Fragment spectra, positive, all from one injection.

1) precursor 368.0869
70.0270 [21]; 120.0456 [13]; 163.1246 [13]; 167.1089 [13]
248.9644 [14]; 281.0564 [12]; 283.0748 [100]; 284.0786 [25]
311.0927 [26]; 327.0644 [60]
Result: No formula scored well. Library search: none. Retention 647 s.

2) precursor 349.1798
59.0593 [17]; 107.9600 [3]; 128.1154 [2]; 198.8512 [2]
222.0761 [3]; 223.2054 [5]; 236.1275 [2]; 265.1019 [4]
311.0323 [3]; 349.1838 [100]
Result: Ion formula probably C14H30NaO8+. This ion alone may not settle the call. Retention 615 s.

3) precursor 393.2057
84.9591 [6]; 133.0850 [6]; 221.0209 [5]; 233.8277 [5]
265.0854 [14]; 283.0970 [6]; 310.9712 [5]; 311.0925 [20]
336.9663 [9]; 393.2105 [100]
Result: Ion formula probably C16H34NaO9+. This ion alone may not settle the call. Retention 640 s.

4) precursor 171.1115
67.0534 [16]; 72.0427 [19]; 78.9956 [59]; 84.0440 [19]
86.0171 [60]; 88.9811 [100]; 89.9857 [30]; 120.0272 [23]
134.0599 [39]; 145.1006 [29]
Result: By mass alone: 84.0440 C4H6NO+. Possible markers: 84.0440 (glutamate or glutamine fragment). No formula scored well. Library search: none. Retention 594 s.

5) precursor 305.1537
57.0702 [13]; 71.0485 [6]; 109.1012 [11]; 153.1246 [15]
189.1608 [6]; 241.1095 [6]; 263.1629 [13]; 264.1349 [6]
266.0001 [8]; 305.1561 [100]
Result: By mass alone: 109.1012 C8H13+, 57.0702 C4H9+. No formula scored well. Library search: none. Retention 589 s.

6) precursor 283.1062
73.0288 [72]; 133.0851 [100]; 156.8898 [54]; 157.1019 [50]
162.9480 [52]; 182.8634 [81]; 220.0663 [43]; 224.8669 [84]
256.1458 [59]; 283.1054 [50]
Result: By mass alone: 157.1019 C12H13+, 73.0288 C3H5O2+. No formula scored well. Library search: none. Retention 594 s.

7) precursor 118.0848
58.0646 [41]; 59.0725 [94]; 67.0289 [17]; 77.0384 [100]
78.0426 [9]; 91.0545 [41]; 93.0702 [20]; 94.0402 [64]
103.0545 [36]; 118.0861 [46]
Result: Composition C5H12NO2+; not identified further. A better scan would help confirm this. Much of the strong signal is not assigned to this ion. Retention 643 s.

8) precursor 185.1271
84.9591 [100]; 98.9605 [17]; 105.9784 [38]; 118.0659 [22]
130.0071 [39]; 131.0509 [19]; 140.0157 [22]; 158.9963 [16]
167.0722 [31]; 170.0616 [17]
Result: Ion formula probably C9H17N2O2+. Much of the strong signal is not assigned to this ion. Retention 665 s.

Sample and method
Species: Streptomyces sp.
Material: culture broth
Strain: CBMAI 2043
Title: Endophytic Streptomyces sp. CBMAI 2043
Repository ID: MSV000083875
